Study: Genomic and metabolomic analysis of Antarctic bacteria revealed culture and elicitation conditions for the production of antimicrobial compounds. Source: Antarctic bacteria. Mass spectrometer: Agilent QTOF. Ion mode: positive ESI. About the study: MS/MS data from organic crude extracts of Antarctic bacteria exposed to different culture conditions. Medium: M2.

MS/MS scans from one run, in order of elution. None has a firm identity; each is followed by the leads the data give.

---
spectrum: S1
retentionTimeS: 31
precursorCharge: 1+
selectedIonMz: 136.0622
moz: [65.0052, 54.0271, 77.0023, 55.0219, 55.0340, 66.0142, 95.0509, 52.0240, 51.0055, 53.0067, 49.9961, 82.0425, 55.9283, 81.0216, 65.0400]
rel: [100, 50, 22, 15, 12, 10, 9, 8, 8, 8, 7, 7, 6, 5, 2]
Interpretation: Ion formula probably C5H6N5+. A better scan would help confirm this. Some main peaks are unassigned, so the spectrum may be mixed.

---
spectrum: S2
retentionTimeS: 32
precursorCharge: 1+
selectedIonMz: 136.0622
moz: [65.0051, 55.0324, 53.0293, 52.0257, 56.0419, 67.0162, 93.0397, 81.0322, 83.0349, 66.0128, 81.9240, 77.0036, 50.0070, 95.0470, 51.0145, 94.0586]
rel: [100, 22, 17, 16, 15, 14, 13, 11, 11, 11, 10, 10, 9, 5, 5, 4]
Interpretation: Ion formula probably C5H6N5+. A better scan would help confirm this. Some main peaks are unassigned, so the spectrum may be mixed.

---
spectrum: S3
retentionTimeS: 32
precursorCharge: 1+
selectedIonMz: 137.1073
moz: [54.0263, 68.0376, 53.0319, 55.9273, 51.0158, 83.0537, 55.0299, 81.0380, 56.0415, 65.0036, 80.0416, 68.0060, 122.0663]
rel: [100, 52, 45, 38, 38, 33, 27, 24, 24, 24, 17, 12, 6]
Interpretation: Ion formula C8H13N2+; adduct and structure open. A better scan would help confirm this. Some main peaks are unassigned, so the spectrum may be mixed.

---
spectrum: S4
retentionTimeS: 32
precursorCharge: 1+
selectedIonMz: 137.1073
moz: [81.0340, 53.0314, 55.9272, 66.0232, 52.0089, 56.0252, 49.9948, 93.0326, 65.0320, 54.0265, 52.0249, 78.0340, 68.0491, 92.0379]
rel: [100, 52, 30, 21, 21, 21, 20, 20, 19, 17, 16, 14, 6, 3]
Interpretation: Ion formula C8H13N2+; adduct and structure open. A better scan would help confirm this. Some main peaks are unassigned, so the spectrum may be mixed.

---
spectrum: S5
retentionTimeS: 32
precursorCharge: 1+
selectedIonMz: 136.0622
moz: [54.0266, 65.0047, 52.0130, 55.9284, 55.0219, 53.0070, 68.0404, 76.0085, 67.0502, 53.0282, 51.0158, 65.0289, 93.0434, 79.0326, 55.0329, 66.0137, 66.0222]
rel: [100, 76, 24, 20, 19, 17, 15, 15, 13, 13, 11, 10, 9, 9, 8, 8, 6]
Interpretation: Ion formula probably C5H6N5+. A better scan would help confirm this. Some main peaks are unassigned, so the spectrum may be mixed.

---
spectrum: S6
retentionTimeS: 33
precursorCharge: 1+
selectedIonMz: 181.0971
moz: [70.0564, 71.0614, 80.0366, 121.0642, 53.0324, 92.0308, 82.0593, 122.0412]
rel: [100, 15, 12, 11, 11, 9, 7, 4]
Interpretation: Ion formula probably C9H13N2O2+. A better scan would help confirm this. Some main peaks are unassigned, so the spectrum may be mixed.

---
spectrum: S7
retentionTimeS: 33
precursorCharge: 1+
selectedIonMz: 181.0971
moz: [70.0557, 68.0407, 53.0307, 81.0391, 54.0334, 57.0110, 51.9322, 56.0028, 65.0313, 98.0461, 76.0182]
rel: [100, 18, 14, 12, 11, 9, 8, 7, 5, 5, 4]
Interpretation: Ion formula probably C9H13N2O2+. A better scan would help confirm this. Some main peaks are unassigned, so the spectrum may be mixed.

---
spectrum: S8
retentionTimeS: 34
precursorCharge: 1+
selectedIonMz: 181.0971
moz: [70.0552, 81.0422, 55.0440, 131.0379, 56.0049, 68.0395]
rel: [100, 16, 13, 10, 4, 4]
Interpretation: Ion formula probably C9H13N2O2+. A better scan would help confirm this. Some main peaks are unassigned, so the spectrum may be mixed.

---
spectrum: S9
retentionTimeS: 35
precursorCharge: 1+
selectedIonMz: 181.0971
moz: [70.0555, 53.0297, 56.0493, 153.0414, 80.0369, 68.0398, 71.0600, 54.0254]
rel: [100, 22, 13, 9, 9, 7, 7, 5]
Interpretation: Ion formula probably C9H13N2O2+. A better scan would help confirm this. Some main peaks are unassigned, so the spectrum may be mixed.

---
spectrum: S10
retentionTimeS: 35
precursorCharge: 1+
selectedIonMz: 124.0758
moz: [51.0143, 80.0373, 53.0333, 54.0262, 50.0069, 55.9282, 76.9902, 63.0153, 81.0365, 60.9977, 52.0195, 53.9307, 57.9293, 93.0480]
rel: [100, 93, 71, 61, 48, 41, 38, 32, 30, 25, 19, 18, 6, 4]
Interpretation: Ion formula C7H10NO+; adduct and structure open. A better scan would help confirm this. Some main peaks are unassigned, so the spectrum may be mixed.

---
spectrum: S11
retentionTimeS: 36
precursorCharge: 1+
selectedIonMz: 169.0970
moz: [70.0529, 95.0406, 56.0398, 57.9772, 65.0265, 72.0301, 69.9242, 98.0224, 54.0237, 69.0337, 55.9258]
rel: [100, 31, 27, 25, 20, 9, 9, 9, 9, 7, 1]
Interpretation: C8H13N2O2+; most likely C8H12N2O2 as [M+H]+. No structure assigned. A better scan would help confirm this. Confidence 0.72.
Peak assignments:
m/z 69.0337 C4H5O+ loss of C4H8N2O
m/z 98.0224 C4H4NO2+ loss of C4H9N

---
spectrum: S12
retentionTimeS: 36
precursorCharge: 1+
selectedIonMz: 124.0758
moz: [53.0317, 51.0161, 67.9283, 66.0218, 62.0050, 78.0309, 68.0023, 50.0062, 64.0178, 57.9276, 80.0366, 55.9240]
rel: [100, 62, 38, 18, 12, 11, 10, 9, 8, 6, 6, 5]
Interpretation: Ion formula C7H10NO+; adduct and structure open. Some main peaks are unassigned, so the spectrum may be mixed.

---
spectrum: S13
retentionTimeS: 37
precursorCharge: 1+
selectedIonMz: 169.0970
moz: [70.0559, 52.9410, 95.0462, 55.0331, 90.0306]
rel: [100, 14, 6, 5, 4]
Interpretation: Ion formula probably C8H13N2O2+. A better scan would help confirm this. Some main peaks are unassigned, so the spectrum may be mixed.

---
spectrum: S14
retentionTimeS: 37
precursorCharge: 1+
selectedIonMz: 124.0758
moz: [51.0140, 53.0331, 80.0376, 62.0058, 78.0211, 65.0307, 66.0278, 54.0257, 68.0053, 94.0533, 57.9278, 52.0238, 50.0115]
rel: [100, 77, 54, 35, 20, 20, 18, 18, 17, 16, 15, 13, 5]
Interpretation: Ion formula C7H10NO+; adduct and structure open. A better scan would help confirm this. Some main peaks are unassigned, so the spectrum may be mixed.

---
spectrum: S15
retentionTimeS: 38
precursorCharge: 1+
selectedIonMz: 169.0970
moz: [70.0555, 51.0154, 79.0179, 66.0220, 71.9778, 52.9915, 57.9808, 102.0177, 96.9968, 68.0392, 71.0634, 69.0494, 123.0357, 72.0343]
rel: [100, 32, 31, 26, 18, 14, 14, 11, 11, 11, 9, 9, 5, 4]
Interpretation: Ion formula probably C8H13N2O2+. A better scan would help confirm this. Some main peaks are unassigned, so the spectrum may be mixed.
